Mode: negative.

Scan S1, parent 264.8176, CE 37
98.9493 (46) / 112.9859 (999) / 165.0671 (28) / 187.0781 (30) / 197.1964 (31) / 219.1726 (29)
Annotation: Likely inorganic or metal-containing ion. The spectrum may be mixed. Retention time: 317 s.

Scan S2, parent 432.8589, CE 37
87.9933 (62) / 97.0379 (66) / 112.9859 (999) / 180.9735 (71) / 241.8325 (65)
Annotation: Likely inorganic or metal-containing ion. Retention time: 368 s.

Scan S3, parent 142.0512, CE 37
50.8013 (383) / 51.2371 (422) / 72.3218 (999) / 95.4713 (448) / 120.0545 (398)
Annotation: Ion formula C6H8NO3-; adduct and structure open. Another ion of the same compound would help confirm this. Some main peaks are unassigned, so the spectrum may be mixed. Retention time: 350 s.

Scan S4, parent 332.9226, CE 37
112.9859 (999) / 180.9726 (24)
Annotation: Likely inorganic or metal-containing ion. Retention time: 371 s.

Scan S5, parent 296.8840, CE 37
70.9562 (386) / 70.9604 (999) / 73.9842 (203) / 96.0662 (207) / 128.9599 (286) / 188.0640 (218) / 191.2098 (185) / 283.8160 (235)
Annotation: Likely inorganic or metal-containing ion. Retention time: 369 s.

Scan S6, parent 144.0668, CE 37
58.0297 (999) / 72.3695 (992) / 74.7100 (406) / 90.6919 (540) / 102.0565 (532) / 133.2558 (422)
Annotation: Tentatively 4-acetamidobutanoate, CC(=O)NCCCC(=O)O (C6H11NO3, [M-H]-). Some main peaks are unassigned, so the spectrum may be mixed. Retention time: 364 s.

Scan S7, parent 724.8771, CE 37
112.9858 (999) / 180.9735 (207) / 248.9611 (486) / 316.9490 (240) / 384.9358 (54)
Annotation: Probably not a sample metabolite as such: salt cluster ion, C11H7O18F6Na8-. Retention time: 373 s.

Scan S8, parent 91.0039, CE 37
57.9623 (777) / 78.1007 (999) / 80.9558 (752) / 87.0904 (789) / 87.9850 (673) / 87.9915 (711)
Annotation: Best ion formula, uncertain: C2H3O4-. Some main peaks are unassigned, so the spectrum may be mixed. Retention time: 358 s.

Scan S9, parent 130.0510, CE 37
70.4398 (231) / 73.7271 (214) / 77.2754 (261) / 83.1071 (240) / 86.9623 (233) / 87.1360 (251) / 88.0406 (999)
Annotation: Likely formula C5H9NO3 ([M-H]-, ion C5H8NO3-). Some main peaks are unassigned, so the spectrum may be mixed. The spectrum may be mixed. Retention time: 354 s.

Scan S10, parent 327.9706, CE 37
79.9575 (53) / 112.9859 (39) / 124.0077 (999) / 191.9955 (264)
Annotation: Tentative formulas, best first: C10H6N3O6S2-, score 0.65. If right, neutral C10H7N3O6S2, [M-H]-. Retention time: 385 s.

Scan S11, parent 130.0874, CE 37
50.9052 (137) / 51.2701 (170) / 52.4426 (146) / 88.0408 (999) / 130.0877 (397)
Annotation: Likely formula C6H13NO2 ([M-H]-, ion C6H12NO2-). Likely class: Carboxylic acids and derivatives. The spectrum may be mixed. Retention time: 355 s.
Structure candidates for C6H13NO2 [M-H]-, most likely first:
0.13 2-(propan-2-ylamino)propanoic acid, CC(C)NC(C)C(=O)O
0.05 2-[methyl(propan-2-yl)amino]acetic acid, CC(C)N(C)CC(=O)O
0.82 something else
Fragment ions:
88.0408: C3H6NO2- (loss of C3H6)
130.0877: C6H12NO2- (precursor)

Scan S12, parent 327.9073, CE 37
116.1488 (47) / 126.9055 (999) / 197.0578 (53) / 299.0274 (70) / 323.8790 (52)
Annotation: Likely inorganic or metal-containing ion. Retention time: 352 s.

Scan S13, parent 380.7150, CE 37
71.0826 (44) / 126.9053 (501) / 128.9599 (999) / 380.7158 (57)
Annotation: Likely inorganic or metal-containing ion. The spectrum may be mixed. Retention time: 332 s.

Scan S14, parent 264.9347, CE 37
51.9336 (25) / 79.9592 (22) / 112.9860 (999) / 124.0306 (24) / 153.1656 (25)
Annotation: Likely inorganic or metal-containing ion. Retention time: 318 s.

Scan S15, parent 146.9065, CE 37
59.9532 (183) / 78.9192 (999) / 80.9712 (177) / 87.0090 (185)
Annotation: Likely inorganic or metal-containing ion. Retention time: 364 s.

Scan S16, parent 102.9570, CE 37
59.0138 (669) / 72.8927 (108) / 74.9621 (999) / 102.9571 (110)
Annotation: Likely inorganic or metal-containing ion. Retention time: 386 s.

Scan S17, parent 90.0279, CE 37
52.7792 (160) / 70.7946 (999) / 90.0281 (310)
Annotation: Best ion formula, uncertain: C3H5O3-. The selected precursor is its M+1 isotope peak. Retention time: 341 s.

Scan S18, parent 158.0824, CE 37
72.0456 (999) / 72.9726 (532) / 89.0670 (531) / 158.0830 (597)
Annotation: Likely formula C7H13NO3 ([M-H]-, ion C7H12NO3-). Retention time: 354 s.

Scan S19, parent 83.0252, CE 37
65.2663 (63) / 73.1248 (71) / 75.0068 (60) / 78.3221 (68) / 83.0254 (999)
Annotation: Best ion formula, uncertain: C3H3N2O-. This scan alone may not settle the call. Retention time: 365 s.

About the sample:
Species: Mus musculus
MS platform: Thermo Q Exactive Plus Orbitrap
Study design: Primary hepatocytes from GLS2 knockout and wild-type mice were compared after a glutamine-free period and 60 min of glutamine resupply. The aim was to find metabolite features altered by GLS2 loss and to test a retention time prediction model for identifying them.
Preparation in this study: Hepatocytes extracted on dry ice with 80:20 methanol:water, dried, reconstituted in acetonitrile:methanol:water; mixed mode HILICpak VT50 2D column, Q Exactive Plus, negative ESI, full MS 65-975 m/z.
Sample: time: 60 min after glutamine; genotype: GLS2 knockout; material: primary hepatocytes; treatment: 5 mM glutamine resupply after glutamine-free medium
Project: GLS2KO vs WT mouse hepatocytes
